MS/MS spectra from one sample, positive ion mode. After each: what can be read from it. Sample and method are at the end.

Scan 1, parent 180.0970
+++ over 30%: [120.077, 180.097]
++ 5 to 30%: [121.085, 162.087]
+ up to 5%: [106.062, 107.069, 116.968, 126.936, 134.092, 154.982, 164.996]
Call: Losses from the precursor: H2O to 162.087, CH2O2 to 134.092. Formula candidates: C5H14N3O4+ (77% of fragment height). If right, neutral C5H13N3O4, [M+H]+. Assuming C5H14N3O4+: fragments: 162.087 C5H12N3O3+, 134.092 C4H12N3O2+, 120.077 C3H10N3O2+, 107.069 C4H11O3+. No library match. Retention time: 314 s.

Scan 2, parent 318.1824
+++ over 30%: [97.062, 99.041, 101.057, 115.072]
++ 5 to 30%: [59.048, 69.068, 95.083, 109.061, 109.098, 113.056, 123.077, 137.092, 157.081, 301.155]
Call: Ion formula probably C17H24N3O3+. This ion alone may not settle the call. Retention time: 314 s.

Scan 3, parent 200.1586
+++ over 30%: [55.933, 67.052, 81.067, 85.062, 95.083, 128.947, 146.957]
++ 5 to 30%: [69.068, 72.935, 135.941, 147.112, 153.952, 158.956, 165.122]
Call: Losses from the precursor: H2O + NH3 to 165.122. No formula scored well. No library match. Retention time: 315 s.

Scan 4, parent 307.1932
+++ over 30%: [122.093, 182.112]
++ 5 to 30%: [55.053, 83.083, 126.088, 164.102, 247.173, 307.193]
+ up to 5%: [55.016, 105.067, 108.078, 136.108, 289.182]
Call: Ion formula probably C18H27O4+. This scan alone may not settle the call. Much of the strong signal is not assigned to this ion. Retention time: 324 s.

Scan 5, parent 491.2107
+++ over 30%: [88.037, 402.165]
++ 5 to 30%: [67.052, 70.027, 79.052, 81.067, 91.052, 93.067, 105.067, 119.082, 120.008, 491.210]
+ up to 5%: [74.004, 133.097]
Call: Ion formula probably C26H32N2NaO6+. This ion alone may not settle the call. Retention time: 325 s.

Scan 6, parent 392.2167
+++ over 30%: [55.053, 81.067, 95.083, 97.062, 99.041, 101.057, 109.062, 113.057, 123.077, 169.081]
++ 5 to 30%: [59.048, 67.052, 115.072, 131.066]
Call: Low-mass fragments fit 59.048 C3H7O+, 55.053 C4H7+. No formula scored well. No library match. Retention time: 327 s.

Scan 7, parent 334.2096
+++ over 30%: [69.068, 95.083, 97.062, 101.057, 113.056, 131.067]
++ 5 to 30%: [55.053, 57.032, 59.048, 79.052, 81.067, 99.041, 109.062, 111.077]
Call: Ion formula probably C16H29N3NaO3+. This ion alone may not settle the call. (p = 0.54). Retention time: 328 s.
Peaks: 113.056 C4H10NaO2+ | 111.077 C5H12NaO+ | 99.041 C3H8NaO2+ | 97.062 C4H10NaO+ | 55.053 C4H7+

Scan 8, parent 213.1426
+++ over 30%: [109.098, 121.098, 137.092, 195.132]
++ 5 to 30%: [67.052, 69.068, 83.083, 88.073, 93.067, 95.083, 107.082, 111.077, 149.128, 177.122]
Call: Losses from the precursor: H2O to 195.132, 2 H2O to 177.122. No formula scored well. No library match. Retention time: 329 s.

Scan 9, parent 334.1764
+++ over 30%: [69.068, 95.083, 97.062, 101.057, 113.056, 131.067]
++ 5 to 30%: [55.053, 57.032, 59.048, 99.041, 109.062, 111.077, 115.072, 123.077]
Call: Ion formula probably C17H24N3O4+. This ion alone may not settle the call. (p = 0.68). Retention time: 331 s.
Peaks: 123.077 C3H11N2O3+ | 109.062 C2H9N2O3+ | 55.053 C4H7+

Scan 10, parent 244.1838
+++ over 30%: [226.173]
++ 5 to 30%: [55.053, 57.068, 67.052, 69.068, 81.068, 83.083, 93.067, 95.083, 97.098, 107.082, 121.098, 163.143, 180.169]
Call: Losses from the precursor: H2O to 226.173, CH2O2 + H2O to 180.169. Low-mass fragments fit 57.068 C4H9+, 55.053 C4H7+. No formula scored well. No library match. Retention time: 332 s.

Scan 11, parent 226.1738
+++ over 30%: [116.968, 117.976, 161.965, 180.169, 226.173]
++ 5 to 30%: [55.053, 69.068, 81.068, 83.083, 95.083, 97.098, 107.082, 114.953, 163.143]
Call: Losses from the precursor: CH2O2 to 180.169. No formula scored well. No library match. Retention time: 332 s.

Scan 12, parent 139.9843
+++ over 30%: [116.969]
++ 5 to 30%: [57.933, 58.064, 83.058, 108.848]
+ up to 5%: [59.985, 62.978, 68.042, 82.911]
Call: Reads as inorganic or metal-containing ion. (p = 0.80). Retention time: 337 s.

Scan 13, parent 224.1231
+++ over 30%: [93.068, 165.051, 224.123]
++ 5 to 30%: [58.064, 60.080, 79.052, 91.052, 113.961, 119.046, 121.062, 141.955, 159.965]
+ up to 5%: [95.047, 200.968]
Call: Losses from the precursor: C3H9N to 165.051. Low-mass fragments fit 60.080 C3H10N+, 58.064 C3H8N+. No formula scored well. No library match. Retention time: 340 s.

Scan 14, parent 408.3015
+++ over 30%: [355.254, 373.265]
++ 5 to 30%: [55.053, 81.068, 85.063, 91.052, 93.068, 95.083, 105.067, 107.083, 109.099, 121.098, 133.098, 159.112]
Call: Losses from the precursor: H2O + NH3 to 373.265. Low-mass fragments fit 55.053 C4H7+. No formula scored well. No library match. Retention time: 343 s.

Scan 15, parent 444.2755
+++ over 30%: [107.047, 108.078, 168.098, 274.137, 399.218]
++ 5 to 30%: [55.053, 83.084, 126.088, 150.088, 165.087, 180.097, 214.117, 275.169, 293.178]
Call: Ion formula probably C24H39NNaO5+. This ion alone may not settle the call. (p = 0.69). Retention time: 344 s.
Peaks: 399.218 C22H32NaO5+ | 168.098 C7H15NNaO2+ | 165.087 C8H14NaO2+ | 150.088 C7H13NNaO+ | 126.088 C5H13NNaO+ | 108.078 C5H11NNa+ | 107.047 C5H8NaO+ | 55.053 C4H7+

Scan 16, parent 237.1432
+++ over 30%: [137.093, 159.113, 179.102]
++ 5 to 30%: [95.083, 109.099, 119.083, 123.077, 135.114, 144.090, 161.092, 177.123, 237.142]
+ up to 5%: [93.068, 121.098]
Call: Losses from the precursor: C2H4O2 to 177.123. Formula candidates: C9H21N2O5+ (83% of fragment height). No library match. Retention time: 347 s.

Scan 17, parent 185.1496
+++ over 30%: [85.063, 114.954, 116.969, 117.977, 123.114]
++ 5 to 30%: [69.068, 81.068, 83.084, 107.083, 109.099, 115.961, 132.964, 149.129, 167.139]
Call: Losses from the precursor: H2O to 167.139, 2 H2O to 149.129. No formula scored well. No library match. Retention time: 348 s.

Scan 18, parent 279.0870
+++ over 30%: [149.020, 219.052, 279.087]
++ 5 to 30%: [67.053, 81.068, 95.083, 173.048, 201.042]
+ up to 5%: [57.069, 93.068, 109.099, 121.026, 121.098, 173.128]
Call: Losses from the precursor: C6H6 to 201.042. Low-mass fragments fit 57.069 C4H9+. No formula scored well. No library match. Retention time: 348 s.

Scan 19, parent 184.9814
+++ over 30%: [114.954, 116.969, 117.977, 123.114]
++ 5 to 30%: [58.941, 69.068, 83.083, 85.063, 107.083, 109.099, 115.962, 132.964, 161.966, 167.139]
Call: Reads as inorganic or metal-containing ion. This scan alone may not settle the call. (p = 0.78). Retention time: 348 s.

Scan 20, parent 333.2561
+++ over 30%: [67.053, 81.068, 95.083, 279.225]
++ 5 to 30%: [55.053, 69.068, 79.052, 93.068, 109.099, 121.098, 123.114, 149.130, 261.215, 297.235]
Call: Losses from the precursor: 2 H2O to 297.235, 3 H2O to 279.225. Low-mass fragments fit 69.068 C5H9+, 55.053 C4H7+. No formula scored well. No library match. Retention time: 354 s.

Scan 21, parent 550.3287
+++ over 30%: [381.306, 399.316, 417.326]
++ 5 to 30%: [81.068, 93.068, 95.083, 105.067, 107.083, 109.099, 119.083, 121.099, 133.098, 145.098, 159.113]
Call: Ion formula probably C27H50NO8S+. The selected precursor is its M+2 isotope peak. (p = 0.81). Retention time: 354 s.

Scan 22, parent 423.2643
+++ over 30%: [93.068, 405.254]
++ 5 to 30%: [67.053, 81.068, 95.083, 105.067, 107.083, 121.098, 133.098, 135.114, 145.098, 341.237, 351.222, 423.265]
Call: Losses from the precursor: H2O to 405.254. No formula scored well. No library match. Retention time: 358 s.

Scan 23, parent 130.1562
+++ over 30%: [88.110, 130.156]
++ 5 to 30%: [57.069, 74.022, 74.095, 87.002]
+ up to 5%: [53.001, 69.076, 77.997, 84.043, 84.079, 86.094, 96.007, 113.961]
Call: Losses from the precursor: C3H6 to 88.110, C4H8 to 74.095. Low-mass fragments fit 57.069 C4H9+. No formula scored well. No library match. Retention time: 360 s.

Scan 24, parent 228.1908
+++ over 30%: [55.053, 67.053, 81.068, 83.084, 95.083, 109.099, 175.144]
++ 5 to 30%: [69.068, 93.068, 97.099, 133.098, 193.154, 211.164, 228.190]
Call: Losses from the precursor: NH3 to 211.164, H2O + NH3 to 193.154. No formula scored well. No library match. Retention time: 361 s.

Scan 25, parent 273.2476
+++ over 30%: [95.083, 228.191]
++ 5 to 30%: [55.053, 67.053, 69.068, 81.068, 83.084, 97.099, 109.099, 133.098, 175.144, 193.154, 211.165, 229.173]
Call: Losses from the precursor: C2H7N to 228.191. Low-mass fragments fit 69.068 C5H9+, 55.053 C4H7+. No formula scored well. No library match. Retention time: 362 s.

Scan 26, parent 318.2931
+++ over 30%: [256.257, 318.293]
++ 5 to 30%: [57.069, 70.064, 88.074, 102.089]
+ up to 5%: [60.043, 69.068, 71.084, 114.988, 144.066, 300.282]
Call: Low-mass fragments fit 71.084 C5H11+, 70.064 C4H8N+, 57.069 C4H9+. No formula scored well. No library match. Retention time: 363 s.

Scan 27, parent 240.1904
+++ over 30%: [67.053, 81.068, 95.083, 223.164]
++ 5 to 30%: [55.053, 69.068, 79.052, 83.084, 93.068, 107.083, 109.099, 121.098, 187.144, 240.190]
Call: Losses from the precursor: NH3 to 223.164. No formula scored well. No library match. Retention time: 366 s.

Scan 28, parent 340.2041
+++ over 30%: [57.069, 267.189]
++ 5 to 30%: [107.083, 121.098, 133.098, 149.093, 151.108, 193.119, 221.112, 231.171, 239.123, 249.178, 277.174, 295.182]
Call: Losses from the precursor: CH3NO to 295.182. Low-mass fragments fit 57.069 C4H9+. No formula scored well. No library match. Retention time: 368 s.

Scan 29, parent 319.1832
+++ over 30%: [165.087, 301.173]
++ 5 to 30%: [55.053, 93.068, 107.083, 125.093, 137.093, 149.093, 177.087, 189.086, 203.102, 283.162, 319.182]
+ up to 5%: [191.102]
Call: Losses from the precursor: H2O to 301.173, 2 H2O to 283.162. Low-mass fragments fit 55.053 C4H7+. No formula scored well. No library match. Retention time: 373 s.

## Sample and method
Species: Mus musculus
Acquired on: Q Exactive
Study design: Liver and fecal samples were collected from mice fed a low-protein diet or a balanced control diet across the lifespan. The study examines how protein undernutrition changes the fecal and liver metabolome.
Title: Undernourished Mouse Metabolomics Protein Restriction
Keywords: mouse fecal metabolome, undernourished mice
